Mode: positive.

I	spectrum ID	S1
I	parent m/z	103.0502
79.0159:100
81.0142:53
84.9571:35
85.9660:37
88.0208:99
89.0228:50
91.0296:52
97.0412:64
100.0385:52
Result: Tentative composition C3H7N2O2+. Much of the strong signal is not assigned to this ion. Eluted at 2.3 min.

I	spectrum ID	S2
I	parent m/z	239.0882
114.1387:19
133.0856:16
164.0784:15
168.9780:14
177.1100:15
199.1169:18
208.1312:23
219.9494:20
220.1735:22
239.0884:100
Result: Tentative composition C10H16NaO5+. The call may need more than this one scan. Much of the strong signal is not assigned to this ion. Eluted at 1.0 min.

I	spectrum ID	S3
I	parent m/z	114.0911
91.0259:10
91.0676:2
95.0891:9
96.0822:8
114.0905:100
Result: Tentative composition C6H12NO+. This scan alone may not settle the call. Eluted at 2.1 min.

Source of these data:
Organism or sample type: Homo sapiens
MS platform: maXis
Study design: Forensic study of skin chemistry from swabs of volunteers' hands (fingers and palm) and of their personal objects such as phones, keys and wallets. Samples come from many healthy volunteers, analysed by LC-MS/MS.
This injection: method: C18 reverse phase, ESI positive, maXis Impact HD; material: skin swab, pinky finger; extract: ethanol-water (1:1)
Title: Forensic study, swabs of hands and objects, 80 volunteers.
